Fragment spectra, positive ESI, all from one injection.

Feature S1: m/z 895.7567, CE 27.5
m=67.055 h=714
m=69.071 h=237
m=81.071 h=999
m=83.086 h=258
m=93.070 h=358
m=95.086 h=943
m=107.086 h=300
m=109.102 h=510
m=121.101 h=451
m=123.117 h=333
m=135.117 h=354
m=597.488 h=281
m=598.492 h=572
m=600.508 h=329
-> Low-mass fragments fit 109.102 C8H13+, 107.086 C8H11+, 95.086 C7H11+, 93.070 C7H9+, 83.086 C6H11+, 81.071 C6H9+, 69.071 C5H9+, 67.055 C5H7+. It comes off at 17.8 min.

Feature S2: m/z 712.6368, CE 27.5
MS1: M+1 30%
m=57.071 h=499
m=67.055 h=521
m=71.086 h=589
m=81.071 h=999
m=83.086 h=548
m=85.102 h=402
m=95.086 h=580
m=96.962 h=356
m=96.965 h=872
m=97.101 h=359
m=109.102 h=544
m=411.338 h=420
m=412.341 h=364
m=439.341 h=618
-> Low-mass fragments fit 109.102 C8H13+, 97.101 C7H13+, 95.086 C7H11+, 85.102 C6H13+, 83.086 C6H11+, 81.071 C6H9+, 71.086 C5H11+, 67.055 C5H7+, 57.071 C4H9+. It comes off at 15.3 min.

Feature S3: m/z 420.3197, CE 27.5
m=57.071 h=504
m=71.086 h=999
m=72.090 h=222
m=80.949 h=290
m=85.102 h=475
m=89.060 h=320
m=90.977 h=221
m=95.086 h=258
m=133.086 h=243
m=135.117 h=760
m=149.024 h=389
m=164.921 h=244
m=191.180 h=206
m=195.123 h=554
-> [M+H]+ of C26H42O4; a weak lead is Diisononyl phthalate, CC(C)CCCCCCOC(=O)c1ccccc1C(=O)OCCCCCCC(C)C or something close to it. Likely class: Benzene and substituted derivatives. What was isolated is the M+1 isotope of that ion. The spectrum may be mixed. It comes off at 6.0 min.

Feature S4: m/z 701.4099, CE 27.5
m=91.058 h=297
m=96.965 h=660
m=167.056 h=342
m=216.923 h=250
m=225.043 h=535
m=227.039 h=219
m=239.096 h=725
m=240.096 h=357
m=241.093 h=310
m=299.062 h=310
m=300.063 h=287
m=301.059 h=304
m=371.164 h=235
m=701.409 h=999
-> The ion is C42H63KO4P+. This ion alone may not settle the call. The spectrum may be mixed. It comes off at 14.3 min.

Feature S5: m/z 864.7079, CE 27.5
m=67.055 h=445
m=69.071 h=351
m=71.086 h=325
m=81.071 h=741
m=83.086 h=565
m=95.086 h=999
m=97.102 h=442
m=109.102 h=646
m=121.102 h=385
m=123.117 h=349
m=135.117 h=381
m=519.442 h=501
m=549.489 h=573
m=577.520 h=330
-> Ion formula probably C55H94NO6+. The spectrum may be mixed. It comes off at 16.6 min.
Peak formulas, by exact mass: 67.055: C5H7+; 69.071: C5H9+; 71.086: C5H11+; 81.071: C6H9+; 83.086: C6H11+; 95.086: C7H11+; 97.102: C7H13+; 109.102: C8H13+; 519.442: C33H59O4+; 549.489: C35H65O4+; 577.520: C37H69O4+

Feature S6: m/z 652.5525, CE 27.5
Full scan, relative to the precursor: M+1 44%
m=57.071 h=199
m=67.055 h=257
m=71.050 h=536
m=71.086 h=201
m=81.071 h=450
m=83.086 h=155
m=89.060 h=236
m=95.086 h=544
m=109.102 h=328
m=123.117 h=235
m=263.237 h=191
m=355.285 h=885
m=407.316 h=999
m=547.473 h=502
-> Ion formula probably C39H74NO6+. It comes off at 12.7 min.
Peak formulas, by exact mass: 57.071: C4H9+; 67.055: C5H7+; 71.050: C4H7O+; 71.086: C5H11+; 81.071: C6H9+; 83.086: C6H11+; 95.086: C7H11+; 109.102: C8H13+; 263.237: C18H31O+; 355.285: C21H39O4+; 407.316: C25H43O4+; 547.473: C35H63O4+

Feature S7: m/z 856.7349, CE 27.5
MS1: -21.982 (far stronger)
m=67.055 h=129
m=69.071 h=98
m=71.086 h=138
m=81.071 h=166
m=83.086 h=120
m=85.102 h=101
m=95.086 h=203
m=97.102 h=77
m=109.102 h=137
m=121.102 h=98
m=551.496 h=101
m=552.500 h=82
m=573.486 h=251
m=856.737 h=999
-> Ion formula probably C52H99NNaO6+. This ion alone may not settle the call. It comes off at 20.5 min.
Peak formulas, by exact mass: 67.055: C5H7+; 69.071: C5H9+; 71.086: C5H11+; 81.071: C6H9+; 83.086: C6H11+; 85.102: C6H13+; 95.086: C7H11+; 97.102: C7H13+; 109.102: C8H13+; 573.486: C35H66NaO4+; 856.737: C52H99NNaO6+ (precursor)

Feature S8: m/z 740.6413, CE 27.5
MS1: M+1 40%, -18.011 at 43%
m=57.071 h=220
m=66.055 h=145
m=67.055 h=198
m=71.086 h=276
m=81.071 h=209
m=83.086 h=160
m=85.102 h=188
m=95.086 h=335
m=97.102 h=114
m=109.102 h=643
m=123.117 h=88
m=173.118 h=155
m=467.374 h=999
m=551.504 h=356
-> Ion formula probably C44H86NO7+. It comes off at 14.3 min.
Peak formulas, by exact mass: 57.071: C4H9+; 67.055: C5H7+; 71.086: C5H11+; 81.071: C6H9+; 83.086: C6H11+; 85.102: C6H13+; 95.086: C7H11+; 97.102: C7H13+; 109.102: C8H13+; 173.118: C9H17O3+; 467.374: C28H51O5+; 551.504: C35H67O4+

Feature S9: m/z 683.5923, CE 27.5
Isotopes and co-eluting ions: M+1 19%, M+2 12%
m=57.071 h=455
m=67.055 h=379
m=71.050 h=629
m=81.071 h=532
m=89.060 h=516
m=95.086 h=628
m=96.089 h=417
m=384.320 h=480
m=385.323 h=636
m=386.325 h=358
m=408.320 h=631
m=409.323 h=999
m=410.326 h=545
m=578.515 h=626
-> Ion formula probably C40H79N2O6+. This ion alone may not settle the call. It comes off at 14.3 min.

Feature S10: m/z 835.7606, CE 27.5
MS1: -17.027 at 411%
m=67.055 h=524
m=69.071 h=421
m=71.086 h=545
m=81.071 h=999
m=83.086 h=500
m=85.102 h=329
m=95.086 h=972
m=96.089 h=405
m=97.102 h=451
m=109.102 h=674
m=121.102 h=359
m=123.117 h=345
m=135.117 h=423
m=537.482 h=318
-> Low-mass fragments fit 109.102 C8H13+, 97.102 C7H13+, 95.086 C7H11+, 85.102 C6H13+, 83.086 C6H11+, 81.071 C6H9+, 71.086 C5H11+, 69.071 C5H9+, 67.055 C5H7+. It comes off at 19.4 min.

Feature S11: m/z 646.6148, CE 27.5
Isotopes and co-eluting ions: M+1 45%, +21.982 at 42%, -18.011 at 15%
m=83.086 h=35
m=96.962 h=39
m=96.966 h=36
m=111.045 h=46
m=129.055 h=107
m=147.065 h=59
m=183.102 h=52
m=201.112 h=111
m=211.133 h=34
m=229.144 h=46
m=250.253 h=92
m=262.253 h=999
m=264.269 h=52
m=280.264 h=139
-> Likely formula C42H79NO3 ([M+H]+, ion C42H80NO3+). It comes off at 13.9 min.
Peak formulas, by exact mass: 111.045: C6H7O2+; 129.055: C6H9O3+; 183.102: C10H15O3+; 262.253: C18H32N+; 280.264: C18H34NO+

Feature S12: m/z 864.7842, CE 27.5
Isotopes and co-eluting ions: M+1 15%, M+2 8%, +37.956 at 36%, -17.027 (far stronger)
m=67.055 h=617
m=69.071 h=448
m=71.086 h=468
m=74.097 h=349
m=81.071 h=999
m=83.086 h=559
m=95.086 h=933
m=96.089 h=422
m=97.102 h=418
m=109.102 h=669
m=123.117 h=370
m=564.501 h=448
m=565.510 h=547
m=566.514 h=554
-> Low-mass fragments fit 109.102 C8H13+, 97.102 C7H13+, 95.086 C7H11+, 83.086 C6H11+, 81.071 C6H9+, 74.097 C4H12N+, 71.086 C5H11+, 69.071 C5H9+, 67.055 C5H7+. It comes off at 20.2 min.

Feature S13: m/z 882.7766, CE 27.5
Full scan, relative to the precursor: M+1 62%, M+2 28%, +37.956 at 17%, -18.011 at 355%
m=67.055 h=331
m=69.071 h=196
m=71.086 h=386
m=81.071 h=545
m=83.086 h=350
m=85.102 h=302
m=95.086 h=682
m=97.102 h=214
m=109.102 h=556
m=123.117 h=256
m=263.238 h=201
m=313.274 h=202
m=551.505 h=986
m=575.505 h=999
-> The ion is C53H104NO8+. Likely class: Glycerolipids. It comes off at 17.1 min.
Peak formulas, by exact mass: 67.055: C5H7+; 69.071: C5H9+; 71.086: C5H11+; 81.071: C6H9+; 83.086: C6H11+; 85.102: C6H13+; 95.086: C7H11+; 97.102: C7H13+; 109.102: C8H13+; 263.238: C18H31O+; 313.274: C19H37O3+; 551.505: C35H67O4+

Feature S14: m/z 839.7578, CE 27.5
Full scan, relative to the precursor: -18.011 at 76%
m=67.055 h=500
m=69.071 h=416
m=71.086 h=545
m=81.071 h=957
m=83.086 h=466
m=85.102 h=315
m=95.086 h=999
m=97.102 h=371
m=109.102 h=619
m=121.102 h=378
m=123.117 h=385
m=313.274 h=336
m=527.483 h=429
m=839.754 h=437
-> Low-mass fragments fit 109.102 C8H13+, 97.102 C7H13+, 95.086 C7H11+, 85.102 C6H13+, 83.086 C6H11+, 81.071 C6H9+, 71.086 C5H11+, 69.071 C5H9+, 67.055 C5H7+. It comes off at 20.6 min.

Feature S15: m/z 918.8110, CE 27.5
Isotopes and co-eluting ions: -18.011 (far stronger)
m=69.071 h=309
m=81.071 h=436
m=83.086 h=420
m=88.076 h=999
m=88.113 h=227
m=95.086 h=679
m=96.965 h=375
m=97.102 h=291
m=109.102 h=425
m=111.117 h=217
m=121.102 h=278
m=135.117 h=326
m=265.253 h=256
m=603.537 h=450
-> Low-mass fragments fit 111.117 C8H15+, 109.102 C8H13+, 97.102 C7H13+, 95.086 C7H11+, 88.113 C5H14N+, 88.076 C4H10NO+, 83.086 C6H11+, 81.071 C6H9+, 69.071 C5H9+. It comes off at 20.6 min.

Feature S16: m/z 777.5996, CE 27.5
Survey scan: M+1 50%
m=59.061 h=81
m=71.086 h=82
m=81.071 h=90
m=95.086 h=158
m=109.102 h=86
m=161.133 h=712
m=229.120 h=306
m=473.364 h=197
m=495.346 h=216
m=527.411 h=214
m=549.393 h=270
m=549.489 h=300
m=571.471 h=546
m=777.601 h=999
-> Ion formula probably C48H82NaO6+. It comes off at 16.2 min.
Peak formulas, by exact mass: 71.086: C5H11+; 81.071: C6H9+; 95.086: C7H11+; 109.102: C8H13+; 161.133: C12H17+; 229.120: C13H18NaO2+; 495.346: C30H48NaO4+; 549.393: C34H54NaO4+; 571.471: C35H64NaO4+; 777.601: C48H82NaO6+ (precursor)

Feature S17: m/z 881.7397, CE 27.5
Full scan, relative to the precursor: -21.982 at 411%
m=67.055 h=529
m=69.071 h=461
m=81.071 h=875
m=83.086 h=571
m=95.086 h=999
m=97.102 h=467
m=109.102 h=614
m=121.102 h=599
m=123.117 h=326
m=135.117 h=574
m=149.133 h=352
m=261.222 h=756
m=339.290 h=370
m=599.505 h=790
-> Low-mass fragments fit 109.102 C8H13+, 97.102 C7H13+, 95.086 C7H11+, 83.086 C6H11+, 81.071 C6H9+, 69.071 C5H9+, 67.055 C5H7+. It comes off at 19.7 min.

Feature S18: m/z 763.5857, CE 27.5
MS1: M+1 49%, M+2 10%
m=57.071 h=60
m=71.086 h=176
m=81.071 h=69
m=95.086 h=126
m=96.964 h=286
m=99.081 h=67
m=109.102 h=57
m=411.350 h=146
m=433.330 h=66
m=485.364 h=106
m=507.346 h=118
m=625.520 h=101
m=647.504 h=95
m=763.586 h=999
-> Low-mass fragments fit 109.102 C8H13+, 99.081 C6H11O+, 95.086 C7H11+, 81.071 C6H9+, 71.086 C5H11+, 57.071 C4H9+. It comes off at 15.0 min.

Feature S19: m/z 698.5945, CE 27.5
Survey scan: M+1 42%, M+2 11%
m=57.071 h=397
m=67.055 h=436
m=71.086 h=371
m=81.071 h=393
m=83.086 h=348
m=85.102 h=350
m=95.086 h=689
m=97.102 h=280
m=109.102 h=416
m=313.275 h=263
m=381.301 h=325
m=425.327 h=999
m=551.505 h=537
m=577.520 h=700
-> Ion formula probably C41H80NO7+. It comes off at 13.3 min.
Peak formulas, by exact mass: 57.071: C4H9+; 67.055: C5H7+; 71.086: C5H11+; 81.071: C6H9+; 83.086: C6H11+; 85.102: C6H13+; 95.086: C7H11+; 97.102: C7H13+; 109.102: C8H13+; 313.275: C19H37O3+; 381.301: C23H41O4+; 425.327: C25H45O5+; 551.505: C35H67O4+

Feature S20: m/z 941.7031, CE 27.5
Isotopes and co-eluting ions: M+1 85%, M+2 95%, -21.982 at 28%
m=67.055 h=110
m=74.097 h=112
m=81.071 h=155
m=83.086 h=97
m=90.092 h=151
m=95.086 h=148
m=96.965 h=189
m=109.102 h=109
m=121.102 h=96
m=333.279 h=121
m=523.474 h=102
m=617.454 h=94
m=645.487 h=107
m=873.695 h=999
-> The ion is C59H98KO6+. This ion alone may not settle the call. It comes off at 19.0 min.

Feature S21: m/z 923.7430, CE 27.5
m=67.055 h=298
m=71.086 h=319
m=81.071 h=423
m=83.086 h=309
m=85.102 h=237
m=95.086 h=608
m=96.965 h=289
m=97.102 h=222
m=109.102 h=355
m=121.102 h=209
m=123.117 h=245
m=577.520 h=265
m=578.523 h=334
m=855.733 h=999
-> Low-mass fragments fit 109.102 C8H13+, 97.102 C7H13+, 95.086 C7H11+, 85.102 C6H13+, 83.086 C6H11+, 81.071 C6H9+, 71.086 C5H11+, 67.055 C5H7+. It comes off at 20.5 min.

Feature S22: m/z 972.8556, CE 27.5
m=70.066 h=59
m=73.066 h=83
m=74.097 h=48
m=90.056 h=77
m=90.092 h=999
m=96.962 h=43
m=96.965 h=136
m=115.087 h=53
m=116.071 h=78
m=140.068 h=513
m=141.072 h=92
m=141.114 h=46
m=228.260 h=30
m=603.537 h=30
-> Low-mass fragments fit 116.071 C5H10NO2+, 115.087 C5H11N2O+, 90.092 C4H12NO+, 90.056 C3H8NO2+, 73.066 C4H9O+, 70.066 C4H8N+. It comes off at 20.6 min.

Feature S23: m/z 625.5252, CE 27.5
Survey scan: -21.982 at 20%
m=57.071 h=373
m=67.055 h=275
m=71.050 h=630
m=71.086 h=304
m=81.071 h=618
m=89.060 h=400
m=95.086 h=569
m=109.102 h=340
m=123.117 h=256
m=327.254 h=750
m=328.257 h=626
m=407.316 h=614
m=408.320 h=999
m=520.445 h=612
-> Ion formula probably C37H70NO6+. Likely class: Glycerolipids. What was isolated is the M+1 isotope of that ion. It comes off at 11.3 min.

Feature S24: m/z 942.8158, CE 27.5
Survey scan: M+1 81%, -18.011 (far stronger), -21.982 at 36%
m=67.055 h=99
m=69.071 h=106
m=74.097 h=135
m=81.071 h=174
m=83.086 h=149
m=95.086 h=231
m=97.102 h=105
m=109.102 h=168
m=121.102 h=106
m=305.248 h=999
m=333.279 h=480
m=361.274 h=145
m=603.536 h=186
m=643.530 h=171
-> Low-mass fragments fit 109.102 C8H13+, 97.102 C7H13+, 95.086 C7H11+, 83.086 C6H11+, 81.071 C6H9+, 74.097 C4H12N+, 69.071 C5H9+, 67.055 C5H7+. It comes off at 20.2 min.

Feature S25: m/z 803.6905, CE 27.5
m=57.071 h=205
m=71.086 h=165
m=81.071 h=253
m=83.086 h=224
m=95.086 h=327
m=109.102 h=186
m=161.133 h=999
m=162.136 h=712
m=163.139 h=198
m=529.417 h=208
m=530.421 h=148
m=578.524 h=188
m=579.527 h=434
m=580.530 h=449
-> Low-mass fragments fit 161.133 C12H17+, 109.102 C8H13+, 95.086 C7H11+, 83.086 C6H11+, 81.071 C6H9+, 71.086 C5H11+, 57.071 C4H9+. It comes off at 17.5 min.

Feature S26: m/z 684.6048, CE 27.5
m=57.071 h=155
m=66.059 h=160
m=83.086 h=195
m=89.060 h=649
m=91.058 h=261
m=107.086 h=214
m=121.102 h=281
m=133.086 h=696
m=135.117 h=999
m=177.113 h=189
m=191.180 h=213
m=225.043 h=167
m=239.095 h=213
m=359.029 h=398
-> Low-mass fragments fit 133.086 C6H13O3+, 107.086 C8H11+, 89.060 C4H9O2+, 83.086 C6H11+, 57.071 C4H9+. The spectrum may be mixed. It comes off at 14.0 min.

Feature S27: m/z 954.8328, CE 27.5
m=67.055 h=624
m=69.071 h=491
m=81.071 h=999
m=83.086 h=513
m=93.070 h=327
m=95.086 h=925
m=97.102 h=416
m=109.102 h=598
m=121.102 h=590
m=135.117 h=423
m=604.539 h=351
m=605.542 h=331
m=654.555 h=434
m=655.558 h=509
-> Low-mass fragments fit 109.102 C8H13+, 97.102 C7H13+, 95.086 C7H11+, 93.070 C7H9+, 83.086 C6H11+, 81.071 C6H9+, 69.071 C5H9+, 67.055 C5H7+. It comes off at 20.7 min.

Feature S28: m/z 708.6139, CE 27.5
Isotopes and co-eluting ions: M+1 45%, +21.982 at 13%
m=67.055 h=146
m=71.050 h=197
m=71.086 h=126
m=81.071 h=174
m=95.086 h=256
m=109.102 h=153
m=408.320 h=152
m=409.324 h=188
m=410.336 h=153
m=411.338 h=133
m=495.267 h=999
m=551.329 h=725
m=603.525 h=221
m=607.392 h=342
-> Ion formula probably C43H82NO6+. Some main peaks are unassigned, so the spectrum may be mixed. It comes off at 14.3 min.

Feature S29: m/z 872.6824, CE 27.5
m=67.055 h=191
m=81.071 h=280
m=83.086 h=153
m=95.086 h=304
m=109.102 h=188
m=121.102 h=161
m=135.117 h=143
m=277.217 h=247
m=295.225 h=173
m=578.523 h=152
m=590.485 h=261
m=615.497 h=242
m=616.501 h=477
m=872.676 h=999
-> Ion formula probably C55H92NaO6+. Likely class: Glycerolipids. What was isolated is the M+1 isotope of that ion. The spectrum may be mixed. It comes off at 17.1 min.

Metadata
Source: Homo sapiens
MS platform: Thermo Q Exactive Orbitrap
Preparation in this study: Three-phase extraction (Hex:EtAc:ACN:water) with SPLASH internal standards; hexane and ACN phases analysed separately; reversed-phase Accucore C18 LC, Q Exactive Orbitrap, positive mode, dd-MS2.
Material: adipose tissue
Clinical group: healthy
Extract: hexane phase (neutral lipids)
Sample: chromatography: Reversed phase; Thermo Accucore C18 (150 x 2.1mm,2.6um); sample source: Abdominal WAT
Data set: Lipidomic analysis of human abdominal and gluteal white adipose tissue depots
